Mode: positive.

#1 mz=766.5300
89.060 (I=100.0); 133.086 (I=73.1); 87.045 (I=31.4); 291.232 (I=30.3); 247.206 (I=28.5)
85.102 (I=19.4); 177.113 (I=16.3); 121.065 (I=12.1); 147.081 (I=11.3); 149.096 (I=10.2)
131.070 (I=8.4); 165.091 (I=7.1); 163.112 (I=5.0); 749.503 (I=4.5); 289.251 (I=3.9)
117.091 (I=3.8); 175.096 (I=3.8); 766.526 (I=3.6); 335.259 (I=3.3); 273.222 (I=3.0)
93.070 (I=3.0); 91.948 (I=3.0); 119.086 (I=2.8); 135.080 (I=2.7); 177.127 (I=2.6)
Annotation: Tentatively CCCCCCCCCc1ccc(OCCOCCOCCOCCOCCOCCOCCOCCOCCOCCOCCOCCO)cc1 or a related isomer (C39H72O13, [M+NH4]+). Confidence 0.52. RT 6.0 min.
Annotated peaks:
- 85.102 C6H13+
- 87.045 C4H7O2+
- 89.060 C4H9O2+
- 121.065 C8H9O+
- 131.070 C6H11O3+
- 133.086 C6H13O3+
- 147.081 C10H11O+
- 149.096 C10H13O+
- 163.112 C11H15O+
- 165.091 C10H13O2+
- 177.113 C8H17O4+
- 247.206 C17H27O+
- 291.232 C19H31O2+
- 766.526 C39H76NO13+ (precursor)
Candidates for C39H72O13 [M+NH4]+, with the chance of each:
- CCCCCCCCCc1ccc(OCCOCCOCCOCCOCCOCCOCCOCCOCCOCCOCCOCCO)cc1 33%
- CCCCCCC(C)(C)c1ccc(OCCOCCOCCOCCOCCOCCOCCOCCOCCOCCOCCOCCO)cc1 4%
- other 63%

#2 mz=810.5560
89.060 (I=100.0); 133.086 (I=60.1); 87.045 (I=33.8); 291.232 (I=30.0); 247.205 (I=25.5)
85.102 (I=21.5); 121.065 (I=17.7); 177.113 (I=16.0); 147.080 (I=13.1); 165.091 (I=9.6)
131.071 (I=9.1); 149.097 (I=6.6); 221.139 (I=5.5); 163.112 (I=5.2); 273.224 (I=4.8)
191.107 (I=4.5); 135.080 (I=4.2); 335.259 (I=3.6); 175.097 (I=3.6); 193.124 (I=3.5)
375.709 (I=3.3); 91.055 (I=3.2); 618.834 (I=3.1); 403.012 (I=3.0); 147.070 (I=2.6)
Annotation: Tentatively CCCCCCCCCc1ccc(OCCOCCOCCOCCOCCOCCOCCOCCOCCOCCOCCOCCOCCO)cc1 or a related isomer (C41H76O14, [M+NH4]+). Confidence 0.52. RT 6.0 min.
Annotated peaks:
- 85.102 C6H13+
- 87.045 C4H7O2+
- 89.060 C4H9O2+
- 121.065 C8H9O+
- 131.071 C6H11O3+
- 133.086 C6H13O3+
- 135.080 C9H11O+
- 147.080 C10H11O+
- 149.097 C10H13O+
- 163.112 C11H15O+
- 165.091 C10H13O2+
- 177.113 C8H17O4+
- 191.107 C12H15O2+
- 221.139 C10H21O5+
- 247.205 C17H27O+
- 291.232 C19H31O2+
Candidates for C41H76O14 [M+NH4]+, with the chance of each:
- CCCCCCCCCc1ccc(OCCOCCOCCOCCOCCOCCOCCOCCOCCOCCOCCOCCOCCO)cc1 23%
- CCCCCCC(C)(C)c1ccc(OCCOCCOCCOCCOCCOCCOCCOCCOCCOCCOCCOCCOCCO)cc1 5%
- CCC(C)CCC(CC)c1ccc(OCCOCCOCCOCCOCCOCCOCCOCCOCCOCCOCCOCCOCCO)cc1 5%
- CCCCCC(C)(CC)c1ccc(OCCOCCOCCOCCOCCOCCOCCOCCOCCOCCOCCOCCOCCO)cc1 3%
- other 64%

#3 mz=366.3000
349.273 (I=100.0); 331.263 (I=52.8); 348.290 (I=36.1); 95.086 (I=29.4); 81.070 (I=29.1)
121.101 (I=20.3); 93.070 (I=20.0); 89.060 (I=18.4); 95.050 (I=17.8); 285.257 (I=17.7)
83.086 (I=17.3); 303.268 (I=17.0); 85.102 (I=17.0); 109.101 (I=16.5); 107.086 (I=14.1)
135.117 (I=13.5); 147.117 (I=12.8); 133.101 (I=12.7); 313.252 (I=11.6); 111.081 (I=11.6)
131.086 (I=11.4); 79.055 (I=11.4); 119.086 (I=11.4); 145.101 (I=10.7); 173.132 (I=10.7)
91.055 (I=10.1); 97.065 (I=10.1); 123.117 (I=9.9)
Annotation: Ion formula C22H40NO3+; adduct and structure open. Confidence 1.00. RT 6.0 min.
Annotated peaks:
- 79.055 C6H7+
- 81.070 C6H9+
- 83.086 C6H11+
- 85.102 C6H13+
- 91.055 C7H7+
- 93.070 C7H9+
- 95.050 C6H7O+
- 95.086 C7H11+
- 97.065 C6H9O+
- 107.086 C8H11+
- 109.101 C8H13+
- 111.081 C7H11O+
- 119.086 C9H11+
- 121.101 C9H13+
- 123.117 C9H15+
- 131.086 C10H11+
- 133.101 C10H13+
- 135.117 C10H15+
- 145.101 C11H13+
- 147.117 C11H15+
- 173.132 C13H17+
- 285.257 C21H33+ loss of CH7NO3
- 348.290 C22H38NO2+ loss of H2O

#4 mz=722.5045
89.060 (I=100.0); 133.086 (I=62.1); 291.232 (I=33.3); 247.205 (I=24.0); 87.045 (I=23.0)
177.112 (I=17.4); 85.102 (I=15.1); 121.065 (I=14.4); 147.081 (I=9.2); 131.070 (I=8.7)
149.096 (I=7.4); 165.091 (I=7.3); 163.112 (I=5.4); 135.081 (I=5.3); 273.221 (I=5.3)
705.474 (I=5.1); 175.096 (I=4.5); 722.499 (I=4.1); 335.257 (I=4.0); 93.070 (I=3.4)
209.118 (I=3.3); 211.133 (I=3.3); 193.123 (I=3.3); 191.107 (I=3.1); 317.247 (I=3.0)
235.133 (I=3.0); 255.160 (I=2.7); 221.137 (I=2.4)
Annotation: Tentatively CCCCCCCCCc1ccc(OCCOCCOCCOCCOCCOCCOCCOCCOCCOCCOCCO)cc1 or a related isomer (C37H68O12, [M+NH4]+). Confidence 0.52. RT 6.0 min.
Annotated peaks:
- 85.102 C6H13+
- 87.045 C4H7O2+
- 89.060 C4H9O2+
- 121.065 C8H9O+
- 131.070 C6H11O3+
- 133.086 C6H13O3+
- 135.081 C9H11O+
- 147.081 C10H11O+
- 149.096 C10H13O+
- 163.112 C11H15O+
- 165.091 C10H13O2+
- 175.096 C8H15O4+
- 177.112 C8H17O4+
- 247.205 C17H27O+
- 273.221 C19H29O+
- 291.232 C19H31O2+
- 722.499 C37H72NO12+ (precursor)
Candidates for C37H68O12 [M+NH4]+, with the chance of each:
- CCCCCCCCCc1ccc(OCCOCCOCCOCCOCCOCCOCCOCCOCCOCCOCCO)cc1 37%
- CCCCCCC(C)(C)c1ccc(OCCOCCOCCOCCOCCOCCOCCOCCOCCOCCOCCO)cc1 11%
- CCC(C)CCC(CC)c1ccc(OCCOCCOCCOCCOCCOCCOCCOCCOCCOCCOCCO)cc1 6%
- other 46%

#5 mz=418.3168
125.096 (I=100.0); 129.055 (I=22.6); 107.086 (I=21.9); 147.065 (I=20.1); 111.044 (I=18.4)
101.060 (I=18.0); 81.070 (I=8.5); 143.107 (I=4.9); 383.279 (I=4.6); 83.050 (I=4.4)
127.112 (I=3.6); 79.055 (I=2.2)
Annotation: Likely formula C22H40O6 ([M+NH4]+, ion C22H44NO6+). Class: Fatty Acyls. Confidence 0.87. RT 6.0 min.
Annotated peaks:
- 81.070 C6H9+
- 83.050 C5H7O+
- 101.060 C5H9O2+
- 107.086 C8H11+
- 111.044 C6H7O2+
- 125.096 C8H13O+
- 129.055 C6H9O3+
- 143.107 C8H15O2+
- 147.065 C6H11O4+
- 383.279 C22H39O5+ loss of H2O + NH3

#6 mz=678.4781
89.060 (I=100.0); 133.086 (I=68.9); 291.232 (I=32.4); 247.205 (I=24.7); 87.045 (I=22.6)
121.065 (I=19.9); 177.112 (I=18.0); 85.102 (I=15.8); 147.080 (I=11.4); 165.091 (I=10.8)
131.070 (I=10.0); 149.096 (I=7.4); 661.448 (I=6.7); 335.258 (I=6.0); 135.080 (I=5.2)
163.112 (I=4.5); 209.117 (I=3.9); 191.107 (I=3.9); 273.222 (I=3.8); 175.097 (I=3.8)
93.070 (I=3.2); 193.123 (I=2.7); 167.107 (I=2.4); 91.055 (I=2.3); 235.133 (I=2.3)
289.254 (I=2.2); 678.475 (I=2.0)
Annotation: Tentatively CCCCCCCCCc1ccc(OCCOCCOCCOCCOCCOCCOCCOCCOCCOCCO)cc1 or a related isomer (C35H64O11, [M+NH4]+). Class: Phenol ethers. Confidence 0.52. RT 6.0 min.
Annotated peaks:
- 85.102 C6H13+
- 87.045 C4H7O2+
- 89.060 C4H9O2+
- 121.065 C8H9O+
- 131.070 C6H11O3+
- 133.086 C6H13O3+
- 135.080 C9H11O+
- 147.080 C10H11O+
- 149.096 C10H13O+
- 163.112 C11H15O+
- 165.091 C10H13O2+
- 177.112 C8H17O4+
- 247.205 C17H27O+
- 291.232 C19H31O2+
- 335.258 C21H35O3+
- 678.475 C35H68NO11+ (precursor)
Candidates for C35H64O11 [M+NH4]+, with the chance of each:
- CCCCCCCCCc1ccc(OCCOCCOCCOCCOCCOCCOCCOCCOCCOCCO)cc1 18%
- CCCCCCC(C)(C)c1ccc(OCCOCCOCCOCCOCCOCCOCCOCCOCCOCCO)cc1 14%
- CC(C)CC(C)CC(C)c1ccc(OCCOCCOCCOCCOCCOCCOCCOCCOCCOCCO)cc1 6%
- other 62%

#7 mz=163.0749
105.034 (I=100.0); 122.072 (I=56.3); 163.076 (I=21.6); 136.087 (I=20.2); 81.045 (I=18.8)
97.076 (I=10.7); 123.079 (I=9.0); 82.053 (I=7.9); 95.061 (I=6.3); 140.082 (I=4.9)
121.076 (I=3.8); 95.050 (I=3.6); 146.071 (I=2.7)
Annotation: Ion formula C10H11O2+; adduct and structure open. RT 6.0 min.

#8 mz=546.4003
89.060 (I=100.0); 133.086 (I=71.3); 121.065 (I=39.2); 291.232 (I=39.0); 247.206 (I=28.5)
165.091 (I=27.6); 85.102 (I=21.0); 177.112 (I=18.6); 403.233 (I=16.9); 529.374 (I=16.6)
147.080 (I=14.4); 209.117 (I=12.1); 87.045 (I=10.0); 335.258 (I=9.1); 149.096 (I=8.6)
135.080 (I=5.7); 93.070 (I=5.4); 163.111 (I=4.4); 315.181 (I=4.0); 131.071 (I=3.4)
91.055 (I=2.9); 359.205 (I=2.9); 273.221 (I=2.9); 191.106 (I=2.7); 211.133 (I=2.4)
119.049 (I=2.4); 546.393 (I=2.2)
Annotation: Tentatively CCCCCCCCCc1ccc(OCCOCCOCCOCCOCCOCCOCCO)cc1 or a related isomer (C29H52O8, [M+NH4]+). Confidence 0.52. RT 6.0 min.
Annotated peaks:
- 85.102 C6H13+
- 87.045 C4H7O2+
- 93.070 C7H9+
- 121.065 C8H9O+
- 135.080 C9H11O+
- 147.080 C10H11O+
- 149.096 C10H13O+
- 163.111 C11H15O+
- 165.091 C10H13O2+
- 209.117 C12H17O3+
- 247.206 C17H27O+
- 315.181 C16H27O6+
- 403.233 C20H35O8+
- 529.374 C29H53O8+ loss of NH3
Candidates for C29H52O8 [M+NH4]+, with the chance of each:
- CCCCCCCCCc1ccc(OCCOCCOCCOCCOCCOCCOCCO)cc1 22%
- CCCCCCC(C)(C)c1ccc(OCCOCCOCCOCCOCCOCCOCCO)cc1 18%
- other 60%

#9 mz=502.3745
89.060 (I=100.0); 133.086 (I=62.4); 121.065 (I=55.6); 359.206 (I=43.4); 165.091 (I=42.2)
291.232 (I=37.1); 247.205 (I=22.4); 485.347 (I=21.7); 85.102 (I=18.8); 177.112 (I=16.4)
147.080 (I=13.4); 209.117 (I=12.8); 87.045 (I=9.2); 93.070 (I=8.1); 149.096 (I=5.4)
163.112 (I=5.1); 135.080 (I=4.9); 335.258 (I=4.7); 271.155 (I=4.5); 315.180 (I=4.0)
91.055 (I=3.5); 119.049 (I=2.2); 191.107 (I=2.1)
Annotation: Tentatively CCCCCCCCCc1ccc(OCCOCCOCCOCCOCCOCCO)cc1 or a related isomer (C27H48O7, [M+NH4]+). Class: Benzene and substituted derivatives. Confidence 0.51. RT 6.0 min.
Annotated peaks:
- 85.102 C6H13+
- 87.045 C4H7O2+
- 93.070 C7H9+
- 121.065 C8H9O+
- 135.080 C9H11O+
- 147.080 C10H11O+
- 149.096 C10H13O+
- 163.112 C11H15O+
- 165.091 C10H13O2+
- 209.117 C12H17O3+
- 247.205 C17H27O+
- 271.155 C14H23O5+
Candidates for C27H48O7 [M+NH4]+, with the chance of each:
- CCCCCCC(C)(C)c1ccc(OCCOCCOCCOCCOCCOCCO)cc1 21%
- CCCCCCCCCc1ccc(OCCOCCOCCOCCOCCOCCO)cc1 14%
- other 65%

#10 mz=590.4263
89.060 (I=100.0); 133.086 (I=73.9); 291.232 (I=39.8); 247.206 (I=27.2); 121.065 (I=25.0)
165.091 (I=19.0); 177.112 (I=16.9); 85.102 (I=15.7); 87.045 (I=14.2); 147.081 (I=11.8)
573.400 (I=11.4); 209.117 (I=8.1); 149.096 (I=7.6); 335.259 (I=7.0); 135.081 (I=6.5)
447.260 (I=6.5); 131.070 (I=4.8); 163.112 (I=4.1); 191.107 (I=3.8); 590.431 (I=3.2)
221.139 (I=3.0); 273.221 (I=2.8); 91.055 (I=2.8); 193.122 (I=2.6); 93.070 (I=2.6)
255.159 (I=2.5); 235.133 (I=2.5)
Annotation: Tentatively CCCCCCCCCc1ccc(OCCOCCOCCOCCOCCOCCOCCOCCO)cc1 or a related isomer (C31H56O9, [M+NH4]+). Class: Phenol ethers. Confidence 0.52. RT 6.0 min.
Annotated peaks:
- 85.102 C6H13+
- 87.045 C4H7O2+
- 121.065 C8H9O+
- 131.070 C6H11O3+
- 135.081 C9H11O+
- 147.081 C10H11O+
- 149.096 C10H13O+
- 163.112 C11H15O+
- 165.091 C10H13O2+
- 209.117 C12H17O3+
- 247.206 C17H27O+
- 291.232 C19H31O2+
- 447.260 C22H39O9+
- 573.400 C31H57O9+ loss of NH3
- 590.431 C31H60NO9+ (precursor)
Candidates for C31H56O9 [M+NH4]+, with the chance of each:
- CCCCCCCCCc1ccc(OCCOCCOCCOCCOCCOCCOCCOCCO)cc1 30%
- CCCCCCC(C)(C)c1ccc(OCCOCCOCCOCCOCCOCCOCCOCCO)cc1 20%
- other 50%

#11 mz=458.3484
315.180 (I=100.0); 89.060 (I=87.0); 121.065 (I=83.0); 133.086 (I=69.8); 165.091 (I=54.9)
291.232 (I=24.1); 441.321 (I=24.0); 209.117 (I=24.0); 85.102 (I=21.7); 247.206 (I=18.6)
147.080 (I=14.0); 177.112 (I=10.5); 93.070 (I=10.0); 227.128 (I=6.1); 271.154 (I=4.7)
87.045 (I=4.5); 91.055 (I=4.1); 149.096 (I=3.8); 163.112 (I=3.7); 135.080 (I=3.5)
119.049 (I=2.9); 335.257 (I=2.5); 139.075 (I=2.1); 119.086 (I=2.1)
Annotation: Tentatively CCCCCCCCCc1ccc(OCCOCCOCCOCCOCCO)cc1 or a related isomer (C25H44O6, [M+NH4]+). Class: Benzene and substituted derivatives. Confidence 0.51. RT 6.1 min.
Annotated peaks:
- 85.102 C6H13+
- 87.045 C4H7O2+
- 91.055 C7H7+
- 93.070 C7H9+
- 121.065 C8H9O+
- 147.080 C10H11O+
- 165.091 C10H13O2+
- 209.117 C12H17O3+
- 227.128 C12H19O4+
- 247.206 C17H27O+
- 271.154 C14H23O5+
- 315.180 C16H27O6+
- 441.321 C25H45O6+ loss of NH3
Candidates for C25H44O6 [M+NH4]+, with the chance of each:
- CCCCCCC(C)(C)c1ccc(OCCOCCOCCOCCOCCO)cc1 28%
- CCCCCCCCCc1ccc(OCCOCCOCCOCCOCCO)cc1 14%
- other 58%

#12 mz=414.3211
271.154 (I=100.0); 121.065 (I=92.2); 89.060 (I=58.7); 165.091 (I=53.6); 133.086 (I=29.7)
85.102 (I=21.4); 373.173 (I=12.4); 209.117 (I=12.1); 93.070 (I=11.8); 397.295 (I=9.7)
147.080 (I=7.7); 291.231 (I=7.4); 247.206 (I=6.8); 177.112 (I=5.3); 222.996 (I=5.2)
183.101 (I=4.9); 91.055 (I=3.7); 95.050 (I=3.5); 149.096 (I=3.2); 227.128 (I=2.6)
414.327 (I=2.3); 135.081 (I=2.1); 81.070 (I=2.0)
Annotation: Likely formula C23H40O5 ([M+NH4]+, ion C23H44NO5+). Confidence 1.00. RT 6.1 min.
Annotated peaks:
- 85.102 C6H13+
- 93.070 C7H9+
- 121.065 C8H9O+
- 147.080 C10H11O+
- 165.091 C10H13O2+
- 183.101 C10H15O3+
- 209.117 C12H17O3+
- 271.154 C14H23O5+
- 397.295 C23H41O5+ loss of NH3
- 414.327 C23H44NO5+ (precursor)
Candidates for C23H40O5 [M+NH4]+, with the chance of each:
- CCCCCCC(C)(C)c1ccc(OCCOCCOCCOCCO)cc1 30%
- other 70%

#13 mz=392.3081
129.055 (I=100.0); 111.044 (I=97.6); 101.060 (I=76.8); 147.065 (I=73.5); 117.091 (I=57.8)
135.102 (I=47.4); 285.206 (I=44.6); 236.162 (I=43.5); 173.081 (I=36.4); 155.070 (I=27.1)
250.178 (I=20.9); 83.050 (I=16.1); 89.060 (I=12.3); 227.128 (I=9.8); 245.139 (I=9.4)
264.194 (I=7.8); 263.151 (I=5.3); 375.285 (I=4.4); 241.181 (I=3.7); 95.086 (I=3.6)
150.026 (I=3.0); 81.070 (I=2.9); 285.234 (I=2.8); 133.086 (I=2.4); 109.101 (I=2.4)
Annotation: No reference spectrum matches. No confident formula. By mass alone: 155.070 C8H11O3+, 135.102 C6H15O3+, 129.055 C6H9O3+, 117.091 C6H13O2+, 111.044 C6H7O2+, 101.060 C5H9O2+, 89.060 C4H9O2+, 83.050 C5H7O+. RT 6.1 min.

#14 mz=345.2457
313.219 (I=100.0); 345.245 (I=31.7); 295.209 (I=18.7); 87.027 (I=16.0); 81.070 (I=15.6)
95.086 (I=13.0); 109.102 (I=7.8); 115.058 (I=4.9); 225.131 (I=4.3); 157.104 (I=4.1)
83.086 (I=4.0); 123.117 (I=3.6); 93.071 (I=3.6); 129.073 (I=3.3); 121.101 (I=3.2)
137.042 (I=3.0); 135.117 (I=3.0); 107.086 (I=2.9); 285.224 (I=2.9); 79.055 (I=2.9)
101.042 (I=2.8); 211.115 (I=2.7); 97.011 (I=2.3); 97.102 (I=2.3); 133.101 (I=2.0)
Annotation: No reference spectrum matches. No confident formula. Neutral losses: CH4O to 313.219. By mass alone: 109.102 C8H13+, 95.086 C7H11+, 81.070 C6H9+. RT 6.1 min.

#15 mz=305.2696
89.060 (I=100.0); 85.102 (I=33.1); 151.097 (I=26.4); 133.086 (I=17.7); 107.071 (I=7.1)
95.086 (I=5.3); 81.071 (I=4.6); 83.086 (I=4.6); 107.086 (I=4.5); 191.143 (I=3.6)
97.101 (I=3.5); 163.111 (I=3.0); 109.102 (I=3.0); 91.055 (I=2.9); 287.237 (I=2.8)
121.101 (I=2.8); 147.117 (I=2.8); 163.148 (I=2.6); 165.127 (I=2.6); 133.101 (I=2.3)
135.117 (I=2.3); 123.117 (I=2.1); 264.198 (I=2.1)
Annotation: Tentatively 2-[2-(2-undecoxyethoxy)ethoxy]ethanol, CCCCCCCCCCCOCCOCCOCCO or a related isomer (C17H36O4, [M+H]+). Class: Organooxygen compounds. Confidence 0.70. RT 6.1 min.
Annotated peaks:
- 81.071 C6H9+
- 83.086 C6H11+
- 85.102 C6H13+
- 95.086 C7H11+
- 107.071 C4H11O3+
- 107.086 C8H11+
- 151.097 C6H15O4+
Candidates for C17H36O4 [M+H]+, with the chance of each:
- 2-[2-(2-undecoxyethoxy)ethoxy]ethanol, CCCCCCCCCCCOCCOCCOCCO 70%
- 2-[2-[2-(8-methyldecoxy)ethoxy]ethoxy]ethanol, CCC(C)CCCCCCCOCCOCCOCCO 3%
- other 27%

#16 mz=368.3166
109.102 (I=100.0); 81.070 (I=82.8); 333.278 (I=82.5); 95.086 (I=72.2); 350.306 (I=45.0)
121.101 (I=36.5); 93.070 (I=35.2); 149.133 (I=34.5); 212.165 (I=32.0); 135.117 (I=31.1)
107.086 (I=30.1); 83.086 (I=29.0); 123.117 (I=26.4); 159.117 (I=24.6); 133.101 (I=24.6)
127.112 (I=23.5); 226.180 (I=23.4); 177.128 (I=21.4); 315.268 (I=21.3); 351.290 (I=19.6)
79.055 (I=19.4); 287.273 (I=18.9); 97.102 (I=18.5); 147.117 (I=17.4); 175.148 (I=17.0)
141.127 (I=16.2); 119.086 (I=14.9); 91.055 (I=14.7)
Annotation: Tentatively the lipid FA 20:1 amide of glycine (C22H41NO3, [M+H]+). Confidence 0.53. RT 6.1 min.
Annotated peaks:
- 79.055 C6H7+
- 81.070 C6H9+
- 83.086 C6H11+
- 91.055 C7H7+
- 93.070 C7H9+
- 95.086 C7H11+
- 97.102 C7H13+
- 107.086 C8H11+
- 109.102 C8H13+
- 119.086 C9H11+
- 121.101 C9H13+
- 123.117 C9H15+
- 127.112 C8H15O+
- 133.101 C10H13+
- 135.117 C10H15+
- 141.127 C9H17O+
- 147.117 C11H15+
- 149.133 C11H17+
- 159.117 C12H15+
- 175.148 C13H19+
- 177.128 C12H17O+
- 212.165 C12H22NO2+
- 226.180 C13H24NO2+
- 287.273 C21H35+ loss of CH7NO3
- 315.268 C22H35O+ loss of 2 H2O + NH3
- 350.306 C22H40NO2+ loss of H2O
- 351.290 C22H39O3+ loss of NH3

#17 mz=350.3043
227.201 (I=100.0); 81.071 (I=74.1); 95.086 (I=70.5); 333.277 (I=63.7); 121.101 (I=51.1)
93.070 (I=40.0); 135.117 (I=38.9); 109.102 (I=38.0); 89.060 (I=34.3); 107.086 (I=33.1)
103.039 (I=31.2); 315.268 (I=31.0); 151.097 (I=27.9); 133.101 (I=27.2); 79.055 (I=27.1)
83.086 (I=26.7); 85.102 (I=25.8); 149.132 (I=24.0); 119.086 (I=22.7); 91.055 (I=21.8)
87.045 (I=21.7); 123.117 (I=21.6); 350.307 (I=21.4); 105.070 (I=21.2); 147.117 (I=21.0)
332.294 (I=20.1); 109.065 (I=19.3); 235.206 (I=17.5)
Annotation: Likely formula C22H36O2 ([M+NH4]+, ion C22H40NO2+). Confidence 0.80. RT 6.1 min.
Annotated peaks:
- 79.055 C6H7+
- 81.071 C6H9+
- 83.086 C6H11+
- 85.102 C6H13+
- 87.045 C4H7O2+
- 91.055 C7H7+
- 93.070 C7H9+
- 95.086 C7H11+
- 105.070 C8H9+
- 107.086 C8H11+
- 109.065 C7H9O+
- 109.102 C8H13+
- 119.086 C9H11+
- 121.101 C9H13+
- 123.117 C9H15+
- 133.101 C10H13+
- 135.117 C10H15+
- 147.117 C11H15+
- 149.132 C11H17+
- 227.201 C14H27O2+
- 235.206 C16H27O+
- 315.268 C22H35O+ loss of H2O + NH3
- 350.307 C22H40NO2+ (precursor)

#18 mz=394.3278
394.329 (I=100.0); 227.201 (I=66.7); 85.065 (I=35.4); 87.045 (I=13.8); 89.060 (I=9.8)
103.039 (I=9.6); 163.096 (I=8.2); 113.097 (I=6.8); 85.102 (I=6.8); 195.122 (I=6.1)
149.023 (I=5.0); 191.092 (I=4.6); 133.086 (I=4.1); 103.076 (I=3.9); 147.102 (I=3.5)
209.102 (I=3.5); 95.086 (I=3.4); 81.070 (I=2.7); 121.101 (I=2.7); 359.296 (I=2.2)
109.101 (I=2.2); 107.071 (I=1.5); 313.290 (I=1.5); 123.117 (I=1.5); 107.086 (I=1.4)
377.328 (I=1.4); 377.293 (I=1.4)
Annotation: Best ion formula, uncertain: C22H45NNaO3+. Another ion of the same compound would help confirm this. Confidence 0.81. RT 6.1 min.
Annotated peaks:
- 81.070 C6H9+
- 85.065 C5H9O+
- 85.102 C6H13+
- 87.045 C4H7O2+
- 95.086 C7H11+
- 103.039 C4H7O3+
- 103.076 C5H11O2+
- 113.097 C7H13O+
- 121.101 C9H13+
- 147.102 C7H15O3+
- 227.201 C14H27O2+
- 394.329 C22H45NNaO3+ (precursor)

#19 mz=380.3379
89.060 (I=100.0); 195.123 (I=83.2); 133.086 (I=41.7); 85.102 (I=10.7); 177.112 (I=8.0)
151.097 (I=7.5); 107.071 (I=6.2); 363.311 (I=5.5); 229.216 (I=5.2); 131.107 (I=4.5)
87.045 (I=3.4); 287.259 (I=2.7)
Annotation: Tentatively 3,6,9,12-Tetraoxatetracosan-1-ol, CCCCCCCCCCCCOCCOCCOCCOCCO or a related isomer (C20H42O5, [M+NH4]+). Class: Organooxygen compounds. Confidence 0.68. RT 6.1 min.
Annotated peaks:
- 85.102 C6H13+
- 107.071 C4H11O3+
- 131.107 C7H15O2+
- 151.097 C6H15O4+
- 195.123 C8H19O5+
- 363.311 C20H43O5+ loss of NH3
Candidates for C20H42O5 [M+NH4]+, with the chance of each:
- 3,6,9,12-Tetraoxatetracosan-1-ol, CCCCCCCCCCCCOCCOCCOCCOCCO 68%
- 2-[2-[2-(2-dodecan-2-yloxyethoxy)ethoxy]ethoxy]ethanol, CCCCCCCCCCC(C)OCCOCCOCCOCCO 9%
- 2-[2-[2-(2-dodecan-3-yloxyethoxy)ethoxy]ethoxy]ethanol, CCCCCCCCCC(CC)OCCOCCOCCOCCO 6%
- other 17%

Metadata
Mass spectrometer: Q Exactive
Preparation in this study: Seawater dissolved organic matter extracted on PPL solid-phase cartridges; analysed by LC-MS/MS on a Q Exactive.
Run type: pooled QC
Dataset: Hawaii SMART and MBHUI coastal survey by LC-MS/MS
